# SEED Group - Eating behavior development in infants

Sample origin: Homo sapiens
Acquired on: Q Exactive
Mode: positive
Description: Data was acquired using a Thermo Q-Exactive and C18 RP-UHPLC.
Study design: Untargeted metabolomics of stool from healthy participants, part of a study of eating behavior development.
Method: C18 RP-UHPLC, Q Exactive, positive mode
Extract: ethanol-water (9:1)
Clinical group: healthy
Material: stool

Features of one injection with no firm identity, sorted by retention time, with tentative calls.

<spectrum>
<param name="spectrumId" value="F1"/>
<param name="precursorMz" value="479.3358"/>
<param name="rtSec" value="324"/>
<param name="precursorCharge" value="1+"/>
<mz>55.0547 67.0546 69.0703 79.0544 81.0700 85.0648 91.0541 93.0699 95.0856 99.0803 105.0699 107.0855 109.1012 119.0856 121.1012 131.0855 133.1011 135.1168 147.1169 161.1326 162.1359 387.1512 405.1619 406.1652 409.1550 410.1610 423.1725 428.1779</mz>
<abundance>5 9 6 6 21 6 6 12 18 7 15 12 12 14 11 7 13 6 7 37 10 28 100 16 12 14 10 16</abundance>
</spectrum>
Ion C28H47O6+, likely [M+H]+ of C28H46O6; structure open. Some main peaks are unassigned, so the spectrum may be mixed.

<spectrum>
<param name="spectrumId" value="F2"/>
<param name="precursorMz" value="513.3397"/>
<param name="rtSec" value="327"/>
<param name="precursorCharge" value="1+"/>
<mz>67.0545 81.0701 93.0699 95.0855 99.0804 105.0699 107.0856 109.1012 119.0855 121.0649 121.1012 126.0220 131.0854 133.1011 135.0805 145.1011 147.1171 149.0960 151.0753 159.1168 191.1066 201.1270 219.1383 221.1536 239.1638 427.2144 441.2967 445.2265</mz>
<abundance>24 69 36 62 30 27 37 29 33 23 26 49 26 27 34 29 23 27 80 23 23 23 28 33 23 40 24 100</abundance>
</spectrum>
Ion C28H49O8+, likely [M+H]+ of C28H48O8; structure open. Confidence 0.71.
Peaks:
239.1638 = C14H23O3+
221.1536 = C14H21O2+
219.1383 = C14H19O2+
201.1270 = C14H17O+
191.1066 = C12H15O2+
159.1168 = C12H15+
151.0753 = C9H11O2+
149.0960 = C10H13O+
147.1171 = C11H15+
145.1011 = C11H13+
135.0805 = C9H11O+
131.0854 = C10H11+
121.1012 = C9H13+
121.0649 = C8H9O+
119.0855 = C9H11+
109.1012 = C8H13+
107.0856 = C8H11+
105.0699 = C8H9+
99.0804 = C6H11O+
95.0855 = C7H11+
93.0699 = C7H9+
81.0701 = C6H9+
67.0545 = C5H7+

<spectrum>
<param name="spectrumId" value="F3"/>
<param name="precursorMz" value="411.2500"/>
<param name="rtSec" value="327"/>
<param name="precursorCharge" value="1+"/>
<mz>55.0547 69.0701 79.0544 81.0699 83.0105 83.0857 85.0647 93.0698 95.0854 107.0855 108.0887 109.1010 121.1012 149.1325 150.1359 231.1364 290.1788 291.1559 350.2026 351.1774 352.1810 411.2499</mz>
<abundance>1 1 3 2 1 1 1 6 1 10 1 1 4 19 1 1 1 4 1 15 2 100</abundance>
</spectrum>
Ion formula probably C24H36NaO4+. Confidence 0.51.
Peaks:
411.2499 = C24H36NaO4+ precursor
291.1559 = C15H24NaO4+
231.1364 = C13H20NaO2+
149.1325 = C11H17+
121.1012 = C9H13+
107.0855 = C8H11+
93.0698 = C7H9+
83.0857 = C6H11+
83.0105 = C2H4NaO2+
81.0699 = C6H9+
79.0544 = C6H7+

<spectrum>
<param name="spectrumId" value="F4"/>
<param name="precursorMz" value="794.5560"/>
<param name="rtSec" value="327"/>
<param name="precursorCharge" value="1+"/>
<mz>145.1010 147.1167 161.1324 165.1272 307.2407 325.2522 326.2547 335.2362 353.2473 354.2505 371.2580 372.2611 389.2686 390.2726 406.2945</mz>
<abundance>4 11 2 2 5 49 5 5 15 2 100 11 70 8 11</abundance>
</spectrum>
Ion C48H76NO8+, likely [2M+NH4]+ of C24H36O4; structure open. Class: Steroids and steroid derivatives. This ion alone may not settle the call. Confidence 0.89.
Peaks:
406.2945 = C24H40NO4+
389.2686 = C24H37O4+
371.2580 = C24H35O3+
353.2473 = C24H33O2+
335.2362 = C24H31O+
325.2522 = C23H33O+
307.2407 = C23H31+
147.1167 = C11H15+
145.1010 = C11H13+

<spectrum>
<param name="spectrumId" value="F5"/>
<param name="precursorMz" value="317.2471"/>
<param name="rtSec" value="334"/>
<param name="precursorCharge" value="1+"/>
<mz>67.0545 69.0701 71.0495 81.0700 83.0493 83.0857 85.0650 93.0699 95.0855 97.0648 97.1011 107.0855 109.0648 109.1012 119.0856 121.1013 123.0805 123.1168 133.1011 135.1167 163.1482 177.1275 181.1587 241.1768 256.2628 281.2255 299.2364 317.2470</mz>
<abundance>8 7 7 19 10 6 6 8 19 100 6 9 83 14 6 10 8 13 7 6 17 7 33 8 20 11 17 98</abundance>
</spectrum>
[M+H]+ of C21H32O2; best candidate, uncertain: 20-hydroxypregn-4-en-3-one, CC(O)C1CCC2C3CCC4=CC(=O)CCC4(C)C3CCC12C. Class: Steroids and steroid derivatives. Confidence 0.54.
Peaks:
317.2470 = C21H33O2+ precursor
299.2364 = C21H31O+ (loss of H2O)
281.2255 = C21H29+ (loss of 2 H2O)
181.1587 = C12H21O+
177.1275 = C12H17O+
163.1482 = C12H19+
135.1167 = C10H15+
123.1168 = C9H15+
123.0805 = C8H11O+
121.1013 = C9H13+
119.0856 = C9H11+
109.1012 = C8H13+
109.0648 = C7H9O+
107.0855 = C8H11+
97.1011 = C7H13+
97.0648 = C6H9O+
95.0855 = C7H11+
93.0699 = C7H9+
85.0650 = C5H9O+
83.0857 = C6H11+
83.0493 = C5H7O+
81.0700 = C6H9+
71.0495 = C4H7O+
69.0701 = C5H9+
67.0545 = C5H7+
Structure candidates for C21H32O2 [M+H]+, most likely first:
20-hydroxypregn-4-en-3-one, CC(O)C1CCC2C3CCC4=CC(=O)CCC4(C)C3CCC12C, p=54%
Calusterone, CC1CC2=CC(=O)CCC2(C)C2CCC3(C)C(CCC3(C)O)C12, p=7%
CC1CC2=CC(=O)CCC2(C)C2CCC3(C)C(O)CCC3C12C, p=4%
not listed, p=35%

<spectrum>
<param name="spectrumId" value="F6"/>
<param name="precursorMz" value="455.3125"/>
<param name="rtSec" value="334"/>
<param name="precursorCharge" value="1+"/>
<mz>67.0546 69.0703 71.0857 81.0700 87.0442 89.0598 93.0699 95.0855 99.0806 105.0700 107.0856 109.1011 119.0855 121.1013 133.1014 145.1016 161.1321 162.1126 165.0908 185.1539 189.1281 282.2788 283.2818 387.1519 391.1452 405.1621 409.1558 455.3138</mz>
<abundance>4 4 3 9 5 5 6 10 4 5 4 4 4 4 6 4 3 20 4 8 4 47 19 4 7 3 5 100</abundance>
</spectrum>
Ion formula probably C27H44NaO4+. This ion alone may not settle the call.

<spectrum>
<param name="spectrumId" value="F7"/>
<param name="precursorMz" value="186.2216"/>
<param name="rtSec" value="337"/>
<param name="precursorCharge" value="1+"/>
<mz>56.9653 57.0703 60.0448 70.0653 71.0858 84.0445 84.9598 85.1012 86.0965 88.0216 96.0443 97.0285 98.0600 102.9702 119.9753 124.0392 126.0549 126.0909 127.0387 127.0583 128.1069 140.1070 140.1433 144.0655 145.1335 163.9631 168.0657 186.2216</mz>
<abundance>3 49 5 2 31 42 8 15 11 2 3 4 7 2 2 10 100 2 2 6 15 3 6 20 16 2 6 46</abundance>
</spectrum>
Ion formula C12H28N+; adduct and structure open. Some main peaks are unassigned, so the spectrum may be mixed.

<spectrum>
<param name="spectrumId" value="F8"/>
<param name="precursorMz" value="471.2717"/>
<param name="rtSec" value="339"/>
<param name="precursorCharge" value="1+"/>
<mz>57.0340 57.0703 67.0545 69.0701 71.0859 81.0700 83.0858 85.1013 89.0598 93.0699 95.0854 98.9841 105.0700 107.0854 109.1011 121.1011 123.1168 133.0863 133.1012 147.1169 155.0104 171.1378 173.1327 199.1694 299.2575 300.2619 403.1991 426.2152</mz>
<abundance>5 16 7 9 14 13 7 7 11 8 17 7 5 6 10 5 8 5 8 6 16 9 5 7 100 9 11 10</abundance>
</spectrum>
Probably LPG 15:0, C21H43O9P, as [M+H]+. Confidence 0.88.
Peaks:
299.2575 = C18H35O3+
199.1694 = C12H23O2+
173.1327 = C13H17+
171.1378 = C10H19O2+
155.0104 = C3H8O5P+
147.1169 = C11H15+
123.1168 = C9H15+
121.1011 = C9H13+
109.1011 = C8H13+
107.0854 = C8H11+
105.0700 = C8H9+
98.9841 = H4O4P+
95.0854 = C7H11+
93.0699 = C7H9+
89.0598 = C4H9O2+
85.1013 = C6H13+
83.0858 = C6H11+
81.0700 = C6H9+
71.0859 = C5H11+
69.0701 = C5H9+
67.0545 = C5H7+
57.0703 = C4H9+
57.0340 = C3H5O+

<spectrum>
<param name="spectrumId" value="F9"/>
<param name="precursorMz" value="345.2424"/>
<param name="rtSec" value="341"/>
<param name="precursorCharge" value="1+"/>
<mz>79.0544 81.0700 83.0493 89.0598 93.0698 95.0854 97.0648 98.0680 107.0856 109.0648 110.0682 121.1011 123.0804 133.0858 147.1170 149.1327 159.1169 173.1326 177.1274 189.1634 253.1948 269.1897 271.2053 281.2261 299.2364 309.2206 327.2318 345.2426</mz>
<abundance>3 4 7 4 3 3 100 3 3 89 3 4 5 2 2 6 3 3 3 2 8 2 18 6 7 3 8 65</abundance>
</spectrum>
[M+H]+ of C22H32O3; best candidate, uncertain: 3-oxo-23,24-bisnor-4-cholenoate, CC(C(=O)O)C1CCC2C3CCC4=CC(=O)CCC4(C)C3CCC12C. Class: Steroids and steroid derivatives. Confidence 0.57.
Peaks:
345.2426 = C22H33O3+ precursor
327.2318 = C22H31O2+ (loss of H2O)
299.2364 = C21H31O+ (loss of CH2O2)
281.2261 = C21H29+ (loss of CH2O2 + H2O)
271.2053 = C19H27O+ (loss of C3H6O2)
253.1948 = C19H25+ (loss of C3H8O3)
149.1327 = C11H17+
123.0804 = C8H11O+
109.0648 = C7H9O+
97.0648 = C6H9O+
83.0493 = C5H7O+
81.0700 = C6H9+
Structure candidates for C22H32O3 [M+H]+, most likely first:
3-oxo-23,24-bisnor-4-cholenoate, CC(C(=O)O)C1CCC2C3CCC4=CC(=O)CCC4(C)C3CCC12C, p=57%
CC(O)(C=O)C1CCC2C3CCC4=CC(=O)CCC4(C)C3CCC21C, p=6%
Testosterone propionate, CCC(=O)OC1CCC2C3CC=C4CC(=O)CCC4(C)C3CCC12C, p=4%
not listed, p=33%

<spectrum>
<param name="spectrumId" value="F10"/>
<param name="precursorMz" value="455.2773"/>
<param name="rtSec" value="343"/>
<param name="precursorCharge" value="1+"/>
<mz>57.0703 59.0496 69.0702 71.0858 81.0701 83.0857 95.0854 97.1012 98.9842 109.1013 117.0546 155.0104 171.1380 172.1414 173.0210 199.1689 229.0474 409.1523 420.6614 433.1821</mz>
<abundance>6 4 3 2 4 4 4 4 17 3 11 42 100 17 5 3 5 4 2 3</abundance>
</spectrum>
Ion C21H44O8P+, likely [M+H]+ of C21H43O8P; structure open. A better scan would help confirm this. Confidence 0.74.
Peaks:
229.0474 = C6H14O7P+
173.0210 = C3H10O6P+
171.1380 = C10H19O2+
155.0104 = C3H8O5P+
117.0546 = C5H9O3+
98.9842 = H4O4P+
59.0496 = C3H7O+
57.0703 = C4H9+

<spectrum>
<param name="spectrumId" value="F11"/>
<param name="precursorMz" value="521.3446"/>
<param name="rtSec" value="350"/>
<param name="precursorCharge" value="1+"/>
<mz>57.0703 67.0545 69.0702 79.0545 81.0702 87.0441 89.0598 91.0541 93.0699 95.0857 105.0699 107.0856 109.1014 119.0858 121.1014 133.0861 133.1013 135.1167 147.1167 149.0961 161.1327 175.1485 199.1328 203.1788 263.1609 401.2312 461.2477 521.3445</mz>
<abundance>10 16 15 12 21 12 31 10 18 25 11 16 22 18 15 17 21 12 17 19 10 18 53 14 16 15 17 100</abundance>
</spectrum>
Low-mass fragments fit 161.1327 C12H17+, 149.0961 C10H13O+, 147.1167 C11H15+, 135.1167 C10H15+, 121.1014 C9H13+, 119.0858 C9H11+, 109.1014 C8H13+, 107.0856 C8H11+, 105.0699 C8H9+, 95.0857 C7H11+, 93.0699 C7H9+, 91.0541 C7H7+, 89.0598 C4H9O2+, 87.0441 C4H7O2+, 81.0702 C6H9+, 79.0545 C6H7+, 69.0702 C5H9+, 67.0545 C5H7+, 57.0703 C4H9+. No confident formula. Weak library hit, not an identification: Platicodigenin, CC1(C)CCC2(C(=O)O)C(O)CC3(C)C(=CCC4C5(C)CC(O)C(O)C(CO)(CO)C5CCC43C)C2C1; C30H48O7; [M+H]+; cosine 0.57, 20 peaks.

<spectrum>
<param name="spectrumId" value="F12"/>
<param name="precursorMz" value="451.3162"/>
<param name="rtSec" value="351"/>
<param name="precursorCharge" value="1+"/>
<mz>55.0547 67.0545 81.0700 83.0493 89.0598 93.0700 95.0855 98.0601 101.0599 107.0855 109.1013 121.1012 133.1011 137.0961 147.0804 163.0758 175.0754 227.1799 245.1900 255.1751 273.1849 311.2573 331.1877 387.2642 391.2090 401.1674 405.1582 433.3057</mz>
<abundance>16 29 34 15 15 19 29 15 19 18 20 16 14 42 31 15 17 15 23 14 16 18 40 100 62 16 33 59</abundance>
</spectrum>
Ion formula probably C25H43N2O5+. Confidence 0.69.
Peaks:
433.3057 = C25H41N2O4+ (loss of H2O)
387.2642 = C23H35N2O3+ (loss of C2H8O2)
311.2573 = C19H35O3+
273.1849 = C18H25O2+
245.1900 = C17H25O+
227.1799 = C17H23+
175.0754 = C11H11O2+
163.0758 = C10H11O2+
147.0804 = C10H11O+
137.0961 = C9H13O+
121.1012 = C9H13+
109.1013 = C8H13+
107.0855 = C8H11+
101.0599 = C5H9O2+
98.0601 = C5H8NO+
95.0855 = C7H11+
93.0700 = C7H9+
83.0493 = C5H7O+
81.0700 = C6H9+
67.0545 = C5H7+
55.0547 = C4H7+

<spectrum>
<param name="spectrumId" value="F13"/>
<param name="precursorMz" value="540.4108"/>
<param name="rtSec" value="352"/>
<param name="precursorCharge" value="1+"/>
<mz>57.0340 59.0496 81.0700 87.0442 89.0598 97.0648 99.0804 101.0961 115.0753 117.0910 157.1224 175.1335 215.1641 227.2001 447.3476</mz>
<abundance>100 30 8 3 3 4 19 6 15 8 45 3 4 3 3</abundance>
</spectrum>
Ion C27H58NO9+, likely [M+NH4]+ of C27H54O9; structure open. Class: Organooxygen compounds. Confidence 0.89.
Peaks:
157.1224 = C9H17O2+
117.0910 = C6H13O2+
115.0753 = C6H11O2+
101.0961 = C6H13O+
99.0804 = C6H11O+
81.0700 = C6H9+
59.0496 = C3H7O+
57.0340 = C3H5O+
Structure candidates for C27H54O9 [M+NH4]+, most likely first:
C=CCOCC(C)OCC(C)OCC(C)OCC(C)OCC(C)OCC(C)OCC(C)OCC(C)O (in silico), p=19%
C=CCOC(C)COC(C)COC(C)COC(C)COC(C)COC(C)COC(C)COC(C)CO (in silico), p=3%
not listed, p=78%

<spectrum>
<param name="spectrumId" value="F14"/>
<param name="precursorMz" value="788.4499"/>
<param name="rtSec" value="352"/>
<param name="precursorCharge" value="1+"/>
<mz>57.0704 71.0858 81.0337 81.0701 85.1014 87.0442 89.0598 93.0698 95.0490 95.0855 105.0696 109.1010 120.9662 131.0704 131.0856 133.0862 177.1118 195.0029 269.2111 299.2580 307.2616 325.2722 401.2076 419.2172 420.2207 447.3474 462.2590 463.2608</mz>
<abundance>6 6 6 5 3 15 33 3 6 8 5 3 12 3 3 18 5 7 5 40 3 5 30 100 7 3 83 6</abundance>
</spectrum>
Low-mass fragments fit 105.0696 C8H9+, 95.0855 C7H11+, 89.0598 C4H9O2+, 87.0442 C4H7O2+, 81.0337 C5H5O+, 71.0858 C5H11+, 57.0704 C4H9+. No confident formula. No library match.

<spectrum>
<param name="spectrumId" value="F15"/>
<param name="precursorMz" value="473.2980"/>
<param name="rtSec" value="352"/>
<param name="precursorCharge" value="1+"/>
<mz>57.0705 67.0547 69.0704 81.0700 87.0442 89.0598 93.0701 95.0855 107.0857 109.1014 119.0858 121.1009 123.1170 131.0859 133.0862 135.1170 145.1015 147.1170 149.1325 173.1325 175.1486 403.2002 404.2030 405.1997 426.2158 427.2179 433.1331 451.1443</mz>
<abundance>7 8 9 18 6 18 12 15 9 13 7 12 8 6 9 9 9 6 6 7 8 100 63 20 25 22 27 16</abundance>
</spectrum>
Low-mass fragments fit 173.1325 C13H17+, 149.1325 C11H17+, 147.1170 C11H15+, 145.1015 C11H13+, 135.1170 C10H15+, 131.0859 C10H11+, 123.1170 C9H15+, 121.1009 C9H13+, 119.0858 C9H11+, 109.1014 C8H13+, 107.0857 C8H11+, 95.0855 C7H11+, 93.0701 C7H9+, 89.0598 C4H9O2+, 87.0442 C4H7O2+, 81.0700 C6H9+, 69.0704 C5H9+, 67.0547 C5H7+, 57.0705 C4H9+. No confident formula. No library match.

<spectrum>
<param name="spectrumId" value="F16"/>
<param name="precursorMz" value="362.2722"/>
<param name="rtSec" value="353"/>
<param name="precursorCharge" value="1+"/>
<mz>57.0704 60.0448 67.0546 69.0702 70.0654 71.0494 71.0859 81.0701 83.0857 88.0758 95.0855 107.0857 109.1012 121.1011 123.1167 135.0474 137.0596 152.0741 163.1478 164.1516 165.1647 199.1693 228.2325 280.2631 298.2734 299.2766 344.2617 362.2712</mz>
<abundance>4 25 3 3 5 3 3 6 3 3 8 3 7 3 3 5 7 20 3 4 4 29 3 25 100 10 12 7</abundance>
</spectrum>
Ion C19H40NO3S+, likely [M+H]+ of C19H39NO3S; structure open. Confidence 0.89.
Peaks:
362.2712 = C19H40NO3S+ precursor
344.2617 = C19H38NO2S+ (loss of H2O)
298.2734 = C18H36NO2+ (loss of CH4OS)
280.2631 = C18H34NO+ (loss of CH6O2S)
199.1693 = C12H23O2+
152.0741 = C5H14NO2S+
137.0596 = C8H9O2+
135.0474 = C5H11O2S+
109.1012 = C8H13+
95.0855 = C7H11+
81.0701 = C6H9+
70.0654 = C4H8N+
60.0448 = C2H6NO+
57.0704 = C4H9+
Structure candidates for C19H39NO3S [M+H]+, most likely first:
CCCCCCCCCCCCCC(=O)NC(CO)CCS(C)=O (in silico), p=19%
not listed, p=81%

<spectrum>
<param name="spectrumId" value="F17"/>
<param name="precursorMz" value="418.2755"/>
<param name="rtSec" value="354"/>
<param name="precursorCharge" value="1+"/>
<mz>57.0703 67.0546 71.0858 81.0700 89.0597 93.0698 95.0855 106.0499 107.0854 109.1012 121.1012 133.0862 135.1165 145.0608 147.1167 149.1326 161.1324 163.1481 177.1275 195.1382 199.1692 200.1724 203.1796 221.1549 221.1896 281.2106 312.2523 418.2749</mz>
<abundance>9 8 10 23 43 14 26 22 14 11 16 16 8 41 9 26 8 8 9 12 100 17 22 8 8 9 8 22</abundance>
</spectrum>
Low-mass fragments fit 163.1481 C12H19+, 161.1324 C12H17+, 149.1326 C11H17+, 147.1167 C11H15+, 145.0608 C5H9N2O3+, 135.1165 C10H15+, 121.1012 C9H13+, 109.1012 C8H13+, 107.0854 C8H11+, 106.0499 C3H8NO3+, 95.0855 C7H11+, 93.0698 C7H9+, 89.0597 C4H9O2+, 81.0700 C6H9+, 71.0858 C5H11+, 67.0546 C5H7+, 57.0703 C4H9+. No confident formula. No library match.

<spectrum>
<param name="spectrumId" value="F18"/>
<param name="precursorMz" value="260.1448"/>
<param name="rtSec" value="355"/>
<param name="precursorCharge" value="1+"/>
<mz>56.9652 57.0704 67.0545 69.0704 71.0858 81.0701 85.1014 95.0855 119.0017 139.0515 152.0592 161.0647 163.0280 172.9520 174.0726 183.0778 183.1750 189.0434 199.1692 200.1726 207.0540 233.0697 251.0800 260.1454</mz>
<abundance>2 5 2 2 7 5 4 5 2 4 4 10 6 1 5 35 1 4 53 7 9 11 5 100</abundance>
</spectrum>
Low-mass fragments fit 95.0855 C7H11+, 85.1014 C6H13+, 81.0701 C6H9+, 71.0858 C5H11+, 57.0704 C4H9+. No confident formula. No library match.

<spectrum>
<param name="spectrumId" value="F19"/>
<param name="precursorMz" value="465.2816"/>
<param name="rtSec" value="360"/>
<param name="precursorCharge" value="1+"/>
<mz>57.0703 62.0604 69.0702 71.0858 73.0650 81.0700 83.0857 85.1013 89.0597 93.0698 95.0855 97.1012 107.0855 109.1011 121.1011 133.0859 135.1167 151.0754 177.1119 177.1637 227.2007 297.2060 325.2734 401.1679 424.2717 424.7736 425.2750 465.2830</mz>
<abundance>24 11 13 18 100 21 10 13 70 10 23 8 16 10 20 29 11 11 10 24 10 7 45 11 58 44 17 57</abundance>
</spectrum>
Ion formula probably C24H42NaO7+. This ion alone may not settle the call. Confidence 0.72.
Peaks:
465.2830 = C24H42NaO7+ precursor
325.2734 = C20H37O3+
297.2060 = C17H29O4+
227.2007 = C14H27O2+
177.1637 = C13H21+
151.0754 = C9H11O2+
135.1167 = C10H15+
121.1011 = C9H13+
109.1011 = C8H13+
107.0855 = C8H11+
97.1012 = C7H13+
95.0855 = C7H11+
93.0698 = C7H9+
85.1013 = C6H13+
83.0857 = C6H11+
81.0700 = C6H9+
73.0650 = C4H9O+
71.0858 = C5H11+
69.0702 = C5H9+
57.0703 = C4H9+
